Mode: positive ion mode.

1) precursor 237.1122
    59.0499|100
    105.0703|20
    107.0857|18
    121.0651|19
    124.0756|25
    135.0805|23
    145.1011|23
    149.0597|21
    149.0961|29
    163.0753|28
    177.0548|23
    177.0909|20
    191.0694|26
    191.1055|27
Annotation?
Peaks explained: 177.0548 C10H9O3+, 163.0753 C10H11O2+, 149.0961 C10H13O+, 145.1011 C11H13+, 135.0805 C9H11O+, 59.0499 C3H7O+. Ion C13H17O4+, likely [M+H]+ of C13H16O4; structure open. (p = 0.83). It comes off at 179 s.

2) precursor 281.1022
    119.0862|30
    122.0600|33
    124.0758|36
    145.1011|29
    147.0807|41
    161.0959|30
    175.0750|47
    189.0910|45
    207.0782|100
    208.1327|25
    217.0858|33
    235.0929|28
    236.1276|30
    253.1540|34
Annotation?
Assigned ions: 217.0858 C13H13O3+, 189.0910 C12H13O2+, 175.0750 C11H11O2+, 147.0807 C10H11O+. Ion C14H17O6+, likely [M+H]+ of C14H16O6; structure open. (p = 0.78). It comes off at 182 s.

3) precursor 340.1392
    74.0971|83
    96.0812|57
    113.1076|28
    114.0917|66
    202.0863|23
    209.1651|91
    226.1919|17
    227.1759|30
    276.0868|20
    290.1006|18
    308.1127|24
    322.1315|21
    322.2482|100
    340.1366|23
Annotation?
Fragment formulas: 202.0863 C12H12NO2+, 114.0917 C6H12NO+, 96.0812 C6H10N+, 74.0971 C4H12N+. Ion formula probably C16H22NO7+. It comes off at 180 s.

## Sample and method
Source given for the study: environmental samples
MS platform: Q Exactive HF
Preparation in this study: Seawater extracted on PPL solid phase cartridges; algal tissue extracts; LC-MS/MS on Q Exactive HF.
Sample: water position: Mid_water; setting: kelp forest site 2; extract: PPL solid phase extraction; material: seawater dissolved organic matter
Title: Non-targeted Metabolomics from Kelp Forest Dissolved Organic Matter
